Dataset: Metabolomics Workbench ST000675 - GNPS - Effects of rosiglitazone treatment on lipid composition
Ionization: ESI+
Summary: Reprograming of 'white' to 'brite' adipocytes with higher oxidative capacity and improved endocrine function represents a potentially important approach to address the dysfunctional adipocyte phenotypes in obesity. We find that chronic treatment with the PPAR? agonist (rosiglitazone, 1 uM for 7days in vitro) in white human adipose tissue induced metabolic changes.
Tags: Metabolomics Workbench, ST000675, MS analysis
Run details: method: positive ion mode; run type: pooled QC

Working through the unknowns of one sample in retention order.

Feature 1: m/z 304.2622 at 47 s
- (104.991, 5%)
- (113.060, 20%)
- (203.134, 7%)
- (212.245, 5%)
- (219.174, 100%) (C15H23O+ (C5H11N lost))
- (287.177, 11%)
Result: Ion formula probably C20H34NO+.

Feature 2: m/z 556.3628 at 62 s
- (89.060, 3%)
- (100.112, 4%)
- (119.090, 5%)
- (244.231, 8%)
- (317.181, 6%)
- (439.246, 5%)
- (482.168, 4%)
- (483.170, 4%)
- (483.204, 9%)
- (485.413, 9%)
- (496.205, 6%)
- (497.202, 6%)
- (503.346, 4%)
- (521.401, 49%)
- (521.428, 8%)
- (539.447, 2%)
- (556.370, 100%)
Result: Small ions: 100.112 C6H14N+, 89.060 C4H9O2+.

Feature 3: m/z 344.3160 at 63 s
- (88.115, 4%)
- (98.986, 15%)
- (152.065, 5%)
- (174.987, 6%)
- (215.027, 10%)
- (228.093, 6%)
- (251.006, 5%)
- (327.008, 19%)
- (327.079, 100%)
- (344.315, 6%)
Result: Ion formula probably C20H42NO3+. Much of the strong signal is not assigned to this ion.

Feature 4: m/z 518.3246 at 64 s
- (104.107, 3%) (C5H14NO+)
- (119.083, 1%)
- (184.073, 22%) (C5H15NO4P+)
- (459.247, 2%)
- (500.311, 10%)
- (501.215, 3%)
- (518.327, 100%) (precursor)
Result: Likely formula C26H48NO7P ([M+H]+, ion C26H49NO7P+). Class: Glycerophospholipids.

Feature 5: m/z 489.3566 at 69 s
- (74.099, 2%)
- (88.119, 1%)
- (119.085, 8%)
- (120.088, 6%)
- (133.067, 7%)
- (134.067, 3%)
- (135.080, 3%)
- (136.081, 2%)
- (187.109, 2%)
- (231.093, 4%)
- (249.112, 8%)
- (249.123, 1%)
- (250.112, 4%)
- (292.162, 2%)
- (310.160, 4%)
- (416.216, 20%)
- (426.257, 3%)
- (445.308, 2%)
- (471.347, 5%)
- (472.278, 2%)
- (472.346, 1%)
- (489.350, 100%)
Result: Losses from the precursor: H2O to 471.347. Small ions: 119.085 C9H11+.

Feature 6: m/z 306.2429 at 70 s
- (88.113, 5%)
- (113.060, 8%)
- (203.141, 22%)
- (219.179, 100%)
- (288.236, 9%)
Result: Ion formula probably C19H32NO2+. This spectrum alone may not be enough to confirm it. Much of the strong signal is not assigned to this ion.

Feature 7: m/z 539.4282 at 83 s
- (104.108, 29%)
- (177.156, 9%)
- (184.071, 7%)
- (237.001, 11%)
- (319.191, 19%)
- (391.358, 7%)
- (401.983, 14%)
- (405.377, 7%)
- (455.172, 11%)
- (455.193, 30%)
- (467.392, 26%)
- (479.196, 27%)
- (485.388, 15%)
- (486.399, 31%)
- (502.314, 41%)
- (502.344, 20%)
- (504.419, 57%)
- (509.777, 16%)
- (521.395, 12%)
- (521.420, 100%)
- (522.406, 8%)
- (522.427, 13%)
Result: Losses from the precursor: H2O to 521.420. Small ions: 104.108 C5H14NO+.

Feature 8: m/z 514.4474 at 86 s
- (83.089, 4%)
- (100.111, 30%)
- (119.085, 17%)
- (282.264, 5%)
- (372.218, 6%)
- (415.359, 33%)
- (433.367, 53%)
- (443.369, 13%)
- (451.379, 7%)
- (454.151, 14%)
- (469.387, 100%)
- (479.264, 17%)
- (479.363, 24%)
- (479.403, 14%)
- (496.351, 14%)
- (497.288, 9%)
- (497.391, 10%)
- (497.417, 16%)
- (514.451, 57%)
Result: Tentative formulas, best first: C30H60NO5+, score 0.82. If C30H60NO5+: fragments: 469.387 C28H53O5+, 451.379 C28H51O4+, 433.367 C28H49O3+, 415.359 C28H47O2+, 119.085 C9H11+.
